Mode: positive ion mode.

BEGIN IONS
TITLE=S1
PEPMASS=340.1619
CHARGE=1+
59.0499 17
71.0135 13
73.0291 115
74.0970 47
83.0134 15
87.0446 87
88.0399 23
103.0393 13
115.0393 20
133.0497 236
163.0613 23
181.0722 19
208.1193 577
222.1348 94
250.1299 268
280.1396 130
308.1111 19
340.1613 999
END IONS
Neutral losses: C5H8O4 to 208.1193. Small ions: 133.0497 C5H9O4+, 87.0446 C4H7O2+, 74.0970 C4H12N+. RT 3.2 min.

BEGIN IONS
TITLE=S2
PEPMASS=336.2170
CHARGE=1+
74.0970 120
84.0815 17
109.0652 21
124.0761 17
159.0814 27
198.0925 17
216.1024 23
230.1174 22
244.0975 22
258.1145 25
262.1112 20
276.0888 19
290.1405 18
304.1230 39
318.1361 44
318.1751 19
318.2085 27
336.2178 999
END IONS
Ion C19H30NO4+, likely [M+H]+ of C19H29NO4; structure open. RT 3.2 min.

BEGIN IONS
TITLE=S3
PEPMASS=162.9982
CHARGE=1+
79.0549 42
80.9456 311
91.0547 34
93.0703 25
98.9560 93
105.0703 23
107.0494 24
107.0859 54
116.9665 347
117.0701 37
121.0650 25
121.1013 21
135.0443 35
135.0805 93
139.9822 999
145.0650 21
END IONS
Reads as inorganic or metal-containing ion. This scan alone may not settle the call. Confidence 0.78. RT 3.2 min.

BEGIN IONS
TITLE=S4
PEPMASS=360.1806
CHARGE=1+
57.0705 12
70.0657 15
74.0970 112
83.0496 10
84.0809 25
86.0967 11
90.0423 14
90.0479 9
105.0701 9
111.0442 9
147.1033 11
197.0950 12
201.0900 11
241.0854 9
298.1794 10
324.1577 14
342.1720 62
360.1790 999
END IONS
Small ions: 111.0442 C6H7O2+, 105.0701 C8H9+, 86.0967 C5H12N+, 84.0809 C5H10N+, 83.0496 C5H7O+, 74.0970 C4H12N+, 70.0657 C4H8N+, 57.0705 C4H9+. RT 3.2 min.

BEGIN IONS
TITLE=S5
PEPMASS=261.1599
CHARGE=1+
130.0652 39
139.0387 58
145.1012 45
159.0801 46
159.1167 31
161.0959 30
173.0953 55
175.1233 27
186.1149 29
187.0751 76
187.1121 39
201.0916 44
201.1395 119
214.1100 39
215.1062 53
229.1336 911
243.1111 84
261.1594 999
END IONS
Best ion formula, uncertain: C15H21N2O2+. Confidence 0.84. RT 3.2 min.
Assigned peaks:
- 130.0652 = C9H8N+ (loss of C6H13NO2)
- 145.1012 = C11H13+ (loss of C4H8N2O2)
- 159.0801 = C11H11O+ (loss of C4H10N2O)
- 187.0751 = C12H11O2+ (loss of C3H10N2)
- 187.1121 = C13H15O+ (loss of C2H6N2O)
- 201.0916 = C13H13O2+ (loss of C2H8N2)
- 201.1395 = C13H17N2+ (loss of C2H4O2)
- 215.1062 = C14H15O2+ (loss of CH6N2)
- 229.1336 = C14H17N2O+ (loss of CH4O)
- 261.1594 = C15H21N2O2+ (precursor)

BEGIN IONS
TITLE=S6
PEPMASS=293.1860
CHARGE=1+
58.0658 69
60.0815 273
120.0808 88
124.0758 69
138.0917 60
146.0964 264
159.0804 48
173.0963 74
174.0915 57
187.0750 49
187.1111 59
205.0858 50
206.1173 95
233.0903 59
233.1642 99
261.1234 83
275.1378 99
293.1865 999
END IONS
Ion C16H25N2O3+, likely [M+H]+ of C16H24N2O3; structure open. Confidence 0.79. RT 3.2 min.
Assigned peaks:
- 58.0658 = C3H8N+
- 60.0815 = C3H10N+
- 120.0808 = C8H10N+ (loss of C8H15NO3)
- 124.0758 = C7H10NO+ (loss of C9H15NO2)
- 138.0917 = C8H12NO+ (loss of C8H13NO2)
- 146.0964 = C10H12N+ (loss of C6H13NO3)
- 159.0804 = C11H11O+ (loss of C5H14N2O2)
- 173.0963 = C12H13O+ (loss of C4H12N2O2)
- 174.0915 = C11H12NO+ (loss of C5H13NO2)
- 205.0858 = C12H13O3+ (loss of C4H12N2)
- 206.1173 = C12H16NO2+ (loss of C4H9NO)
- 293.1865 = C16H25N2O3+ (precursor)

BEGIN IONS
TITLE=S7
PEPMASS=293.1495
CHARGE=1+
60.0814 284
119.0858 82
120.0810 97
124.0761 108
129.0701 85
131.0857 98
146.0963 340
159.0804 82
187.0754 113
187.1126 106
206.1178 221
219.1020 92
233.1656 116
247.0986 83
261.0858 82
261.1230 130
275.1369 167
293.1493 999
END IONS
Best ion formula, uncertain: C15H21N2O4+. Confidence 0.80. RT 3.2 min.
Assigned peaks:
- 60.0814 = C3H10N+
- 119.0858 = C9H11+ (loss of C6H10N2O4)
- 120.0810 = C8H10N+ (loss of C7H11NO4)
- 124.0761 = C7H10NO+ (loss of C8H11NO3)
- 129.0701 = C10H9+ (loss of C5H12N2O4)
- 131.0857 = C10H11+ (loss of C5H10N2O4)
- 146.0963 = C10H12N+ (loss of C5H9NO4)
- 159.0804 = C11H11O+ (loss of C4H10N2O3)
- 187.0754 = C12H11O2+ (loss of C3H10N2O2)
- 187.1126 = C13H15O+ (loss of C2H6N2O3)
- 206.1178 = C12H16NO2+ (loss of C3H5NO2)
- 219.1020 = C13H15O3+ (loss of C2H6N2O)
- 261.1230 = C14H17N2O3+ (loss of CH4O)
- 293.1493 = C15H21N2O4+ (precursor)

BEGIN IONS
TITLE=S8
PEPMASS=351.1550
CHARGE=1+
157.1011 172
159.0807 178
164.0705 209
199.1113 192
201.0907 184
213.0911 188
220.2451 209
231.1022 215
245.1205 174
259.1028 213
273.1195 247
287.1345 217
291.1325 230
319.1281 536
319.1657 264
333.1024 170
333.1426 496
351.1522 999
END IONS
Small ions: 157.1011 C12H13+. RT 3.2 min.

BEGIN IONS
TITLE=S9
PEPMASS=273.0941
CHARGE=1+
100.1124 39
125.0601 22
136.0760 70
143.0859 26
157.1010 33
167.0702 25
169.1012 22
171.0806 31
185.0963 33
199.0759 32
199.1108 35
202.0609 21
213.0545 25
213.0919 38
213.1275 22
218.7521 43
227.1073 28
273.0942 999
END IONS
Small ions: 169.1012 C13H13+, 143.0859 C11H11+, 136.0760 C8H10NO+. RT 3.2 min.

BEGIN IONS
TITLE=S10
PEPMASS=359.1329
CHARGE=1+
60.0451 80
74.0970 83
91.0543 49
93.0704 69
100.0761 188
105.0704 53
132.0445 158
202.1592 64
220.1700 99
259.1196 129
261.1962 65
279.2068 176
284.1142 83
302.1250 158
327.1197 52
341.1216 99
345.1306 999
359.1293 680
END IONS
Small ions: 105.0704 C8H9+, 100.0761 C5H10NO+, 93.0704 C7H9+, 74.0970 C4H12N+. Tentative formulas, best first: C16H28BrN2O2+, score 0.15. RT 3.2 min.

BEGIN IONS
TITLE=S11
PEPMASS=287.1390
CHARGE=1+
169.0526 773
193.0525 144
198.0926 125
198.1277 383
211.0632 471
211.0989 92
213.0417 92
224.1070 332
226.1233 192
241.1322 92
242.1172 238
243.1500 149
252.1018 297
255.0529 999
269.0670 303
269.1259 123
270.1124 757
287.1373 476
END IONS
The ion is C16H19N2O3+. Confidence 0.98. RT 3.2 min.
Assigned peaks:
- 169.0526 = C11H7NO+•
- 193.0525 = C13H7NO+•
- 198.0926 = C13H12NO+ (loss of C3H7NO2)
- 198.1277 = C14H16N+ (loss of C2H3NO3)
- 211.0632 = C13H9NO2+•
- 224.1070 = C15H14NO+ (loss of CH5NO2)
- 226.1233 = C15H16NO+ (loss of CH3NO2)
- 242.1172 = C15H16NO2+ (loss of CH3NO)
- 243.1500 = C15H19N2O+ (loss of CO2)
- 252.1018 = C16H14NO2+ (loss of H2O + NH3)
- 270.1124 = C16H16NO3+ (loss of NH3)
- 287.1373 = C16H19N2O3+ (precursor)

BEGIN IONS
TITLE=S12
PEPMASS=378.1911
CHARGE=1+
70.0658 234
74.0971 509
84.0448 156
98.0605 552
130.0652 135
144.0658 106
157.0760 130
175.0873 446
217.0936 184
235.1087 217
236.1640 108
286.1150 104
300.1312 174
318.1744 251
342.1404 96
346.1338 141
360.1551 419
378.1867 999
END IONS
Small ions: 157.0760 C10H9N2+, 144.0658 C6H10NO3+, 130.0652 C9H8N+, 98.0605 C5H8NO+, 84.0448 C4H6NO+. RT 3.2 min.

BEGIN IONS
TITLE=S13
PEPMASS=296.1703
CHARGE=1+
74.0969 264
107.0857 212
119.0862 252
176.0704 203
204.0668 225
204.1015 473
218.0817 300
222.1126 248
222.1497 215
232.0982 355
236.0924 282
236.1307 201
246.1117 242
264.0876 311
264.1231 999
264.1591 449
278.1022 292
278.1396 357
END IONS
Small ions: 119.0862 C9H11+, 74.0969 C4H12N+. RT 3.2 min.

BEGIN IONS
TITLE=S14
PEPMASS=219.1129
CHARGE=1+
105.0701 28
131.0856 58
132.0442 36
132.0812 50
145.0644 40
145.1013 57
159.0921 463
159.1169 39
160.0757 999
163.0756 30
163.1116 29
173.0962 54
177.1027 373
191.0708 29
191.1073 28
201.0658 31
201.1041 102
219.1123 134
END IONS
[M+H]+ of C12H14N2O2; a weak lead is N-Acetylserotonin, CC(=O)NCCc1c[nH]c2ccc(O)cc12 or something close to it. Confidence 0.53. RT 3.2 min.
Chance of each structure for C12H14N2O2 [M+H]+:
- N-Acetylserotonin, CC(=O)NCCc1c[nH]c2ccc(O)cc12 0.10
- N-[2-(2-oxo-1,3-dihydroindol-3-yl)ethyl]acetamide, CC(=O)NCCC1C(=O)Nc2ccccc21 0.09
- 1-acetyl-1,2,3,3a,8,8ahexahydropyrrolo[2,3-b]indol-3a-ol, CC(=O)N1CCC2(O)c3ccccc3NC12 0.04
- none of these 0.77
Assigned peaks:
- 131.0856 = C10H11+ (loss of C2H4N2O2)
- 132.0812 = C9H10N+ (loss of C3H5NO2)
- 145.0644 = C10H9O+ (loss of C2H6N2O)
- 145.1013 = C11H13+ (loss of CH2N2O2)
- 159.0921 = C10H11N2+ (loss of C2H4O2)
- 160.0757 = C10H10NO+ (loss of C2H5NO)
- 177.1027 = C10H13N2O+ (loss of C2H2O)
- 219.1123 = C12H15N2O2+ (precursor)

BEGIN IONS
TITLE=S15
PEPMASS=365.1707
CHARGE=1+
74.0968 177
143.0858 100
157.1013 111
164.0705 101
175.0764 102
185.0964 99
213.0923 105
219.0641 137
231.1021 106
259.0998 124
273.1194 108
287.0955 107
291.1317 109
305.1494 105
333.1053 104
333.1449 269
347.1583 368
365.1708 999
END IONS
Best ion formula, uncertain: C18H25N2O6+. This scan alone may not settle the call. Confidence 0.84. RT 3.2 min.
Assigned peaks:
- 74.0968 = C4H12N+
- 143.0858 = C11H11+
- 157.1013 = C12H13+
- 164.0705 = C9H10NO2+
- 175.0764 = C11H11O2+ (loss of C7H14N2O4)
- 185.0964 = C13H13O+ (loss of C5H12N2O5)
- 213.0923 = C14H13O2+ (loss of C4H12N2O4)
- 231.1021 = C14H15O3+ (loss of C4H10N2O3)
- 305.1494 = C16H21N2O4+ (loss of C2H4O2)
- 333.1449 = C17H21N2O5+ (loss of CH4O)
- 365.1708 = C18H25N2O6+ (precursor)

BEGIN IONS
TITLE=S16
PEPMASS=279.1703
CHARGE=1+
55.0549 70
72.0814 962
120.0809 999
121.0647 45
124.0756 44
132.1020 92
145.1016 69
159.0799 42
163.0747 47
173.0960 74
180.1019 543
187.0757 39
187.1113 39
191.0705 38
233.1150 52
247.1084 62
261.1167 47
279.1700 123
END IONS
[M+H]+ of C15H22N2O3; a weak lead is COC(=O)C(Cc1ccccc1)NC(=O)C(N)C(C)C or something close to it. Confidence 0.56. RT 3.2 min.
Chance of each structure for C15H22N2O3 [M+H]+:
- COC(=O)C(Cc1ccccc1)NC(=O)C(N)C(C)C 0.56
- methyl 2-(2-aminopentanoylamino)-3-phenylpropanoate, CCCC(N)C(=O)NC(Cc1ccccc1)C(=O)OC 0.08
- none of these 0.36
Assigned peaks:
- 55.0549 = C4H7+
- 72.0814 = C4H10N+
- 120.0809 = C8H10N+ (loss of C7H13NO3)
- 121.0647 = C8H9O+ (loss of C7H14N2O2)
- 124.0756 = C7H10NO+ (loss of C8H13NO2)
- 132.1020 = C6H14NO2+ (loss of C9H9NO)
- 145.1016 = C11H13+ (loss of C4H10N2O3)
- 159.0799 = C11H11O+ (loss of C4H12N2O2)
- 163.0747 = C10H11O2+ (loss of C5H12N2O)
- 173.0960 = C12H13O+ (loss of C3H10N2O2)
- 180.1019 = C10H14NO2+ (loss of C5H9NO)
- 279.1700 = C15H23N2O3+ (precursor)

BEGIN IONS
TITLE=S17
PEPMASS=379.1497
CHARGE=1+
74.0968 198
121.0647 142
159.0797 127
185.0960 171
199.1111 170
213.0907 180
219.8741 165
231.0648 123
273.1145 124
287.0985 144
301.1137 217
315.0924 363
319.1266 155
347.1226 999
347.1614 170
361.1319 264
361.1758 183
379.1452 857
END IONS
Small ions: 121.0647 C8H9O+, 74.0968 C4H12N+. RT 3.3 min.

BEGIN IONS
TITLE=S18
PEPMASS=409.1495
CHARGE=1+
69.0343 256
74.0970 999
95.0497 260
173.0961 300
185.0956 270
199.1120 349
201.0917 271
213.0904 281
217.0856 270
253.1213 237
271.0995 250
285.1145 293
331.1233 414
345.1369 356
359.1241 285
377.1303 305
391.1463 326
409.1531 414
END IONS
Small ions: 173.0961 C12H13O+, 95.0497 C6H7O+, 74.0970 C4H12N+. RT 3.3 min.

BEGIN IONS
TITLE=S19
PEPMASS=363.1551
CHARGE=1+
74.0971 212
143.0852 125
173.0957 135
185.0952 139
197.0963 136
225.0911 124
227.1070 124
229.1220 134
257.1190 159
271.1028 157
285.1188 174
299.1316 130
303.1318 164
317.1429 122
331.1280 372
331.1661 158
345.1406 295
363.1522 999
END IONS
No annotation. RT 3.3 min.

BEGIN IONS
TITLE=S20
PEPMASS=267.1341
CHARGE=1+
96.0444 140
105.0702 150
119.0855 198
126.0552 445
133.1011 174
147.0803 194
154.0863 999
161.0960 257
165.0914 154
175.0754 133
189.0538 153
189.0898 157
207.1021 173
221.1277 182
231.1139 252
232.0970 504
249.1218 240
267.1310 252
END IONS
Best ion formula, uncertain: C13H19N2O4+. This scan alone may not settle the call. Confidence 0.77. RT 3.3 min.
Assigned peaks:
- 96.0444 = C5H6NO+ (loss of C8H13NO3)
- 105.0702 = C8H9+ (loss of C5H10N2O4)
- 119.0855 = C9H11+ (loss of C4H8N2O4)
- 126.0552 = C6H8NO2+ (loss of C7H11NO2)
- 133.1011 = C10H13+ (loss of C3H6N2O4)
- 147.0803 = C10H11O+ (loss of C3H8N2O3)
- 154.0863 = C8H12NO2+ (loss of C5H7NO2)
- 161.0960 = C11H13O+ (loss of C2H6N2O3)
- 165.0914 = C10H13O2+ (loss of C3H6N2O2)
- 175.0754 = C11H11O2+ (loss of C2H8N2O2)
- 207.1021 = C12H15O3+ (loss of CH4N2O)
- 231.1139 = C13H15N2O2+ (loss of 2 H2O)
- 232.0970 = C13H14NO3+ (loss of H2O + NH3)

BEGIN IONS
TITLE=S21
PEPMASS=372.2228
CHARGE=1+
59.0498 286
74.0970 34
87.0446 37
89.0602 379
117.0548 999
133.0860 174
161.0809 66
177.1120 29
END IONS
Tentatively COC(=O)COCCOCCOCCOCCOCCOCCO (C15H30O9, [M+NH4]+). Confidence 0.52. RT 3.3 min.
Chance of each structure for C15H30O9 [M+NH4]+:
- COC(=O)COCCOCCOCCOCCOCCOCCO 0.52
- O=C(O)CCOCCOCCOCCOCCOCCOCCO 0.04
- COCC(=O)OCCOCCOCCOCCOCCOCCO 0.04
- none of these 0.40
Assigned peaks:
- 59.0498 = C3H7O+
- 89.0602 = C4H9O2+
- 117.0548 = C5H9O3+
- 133.0860 = C6H13O3+
- 161.0809 = C7H13O4+

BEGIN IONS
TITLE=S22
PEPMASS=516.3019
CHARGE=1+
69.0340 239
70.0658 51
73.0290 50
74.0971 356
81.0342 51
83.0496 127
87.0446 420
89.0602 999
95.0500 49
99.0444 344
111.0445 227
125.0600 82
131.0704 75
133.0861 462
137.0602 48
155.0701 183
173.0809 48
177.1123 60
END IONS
Best ion formula, uncertain: C22H46NO12+. Confidence 0.69. RT 3.3 min.
Assigned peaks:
- 69.0340 = C4H5O+
- 73.0290 = C3H5O2+
- 81.0342 = C5H5O+
- 83.0496 = C5H7O+
- 87.0446 = C4H7O2+
- 89.0602 = C4H9O2+
- 95.0500 = C6H7O+
- 99.0444 = C5H7O2+
- 111.0445 = C6H7O2+
- 125.0600 = C7H9O2+
- 131.0704 = C6H11O3+
- 133.0861 = C6H13O3+
- 137.0602 = C8H9O2+
- 155.0701 = C8H11O3+
- 173.0809 = C8H13O4+
- 177.1123 = C8H17O4+

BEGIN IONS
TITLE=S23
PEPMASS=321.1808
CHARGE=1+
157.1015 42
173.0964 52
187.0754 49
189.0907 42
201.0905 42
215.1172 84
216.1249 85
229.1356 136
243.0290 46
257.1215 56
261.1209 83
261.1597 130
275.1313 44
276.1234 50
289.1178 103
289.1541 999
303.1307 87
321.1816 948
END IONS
Best ion formula, uncertain: C17H25N2O4+. This ion alone may not settle the call. RT 3.3 min.

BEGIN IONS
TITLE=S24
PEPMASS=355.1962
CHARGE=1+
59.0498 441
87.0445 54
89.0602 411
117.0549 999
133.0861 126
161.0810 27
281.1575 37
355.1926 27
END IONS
Tentatively COC(=O)COCCOCCOCCOCCOCCOCCO (C15H30O9, [M+H]+). Confidence 0.61. RT 3.3 min.
Chance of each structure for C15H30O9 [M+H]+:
- COC(=O)COCCOCCOCCOCCOCCOCCO 0.61
- none of these 0.39
Assigned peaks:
- 59.0498 = C3H7O+
- 87.0445 = C4H7O2+
- 89.0602 = C4H9O2+
- 117.0549 = C5H9O3+
- 133.0861 = C6H13O3+

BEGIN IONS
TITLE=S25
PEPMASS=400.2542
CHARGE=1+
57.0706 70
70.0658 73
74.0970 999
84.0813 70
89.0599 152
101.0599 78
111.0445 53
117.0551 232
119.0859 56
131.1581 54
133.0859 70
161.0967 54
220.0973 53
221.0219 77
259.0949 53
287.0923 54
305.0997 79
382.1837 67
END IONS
Small ions: 133.0859 C6H13O3+, 119.0859 C9H11+, 117.0551 C5H9O3+, 111.0445 C6H7O2+, 101.0599 C5H9O2+, 89.0599 C4H9O2+, 84.0813 C5H10N+, 74.0970 C4H12N+. Tentative formulas, best first: C17H38NO9+, score 0.38. RT 3.3 min.

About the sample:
Source given for the study: environmental samples
MS platform: Q Exactive HF
Study design: Non-targeted LC-MS/MS of dissolved organic matter from kelp forest seawater (solid phase extracts) and of algal extracts from two sites. Water was sampled at benthos and mid-water positions along a series of numbered positions.
Preparation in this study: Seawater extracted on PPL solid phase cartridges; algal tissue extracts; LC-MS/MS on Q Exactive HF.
Sample: material: seawater dissolved organic matter; water position: Benthos; extract: PPL solid phase extraction; setting: kelp forest site 1
Study: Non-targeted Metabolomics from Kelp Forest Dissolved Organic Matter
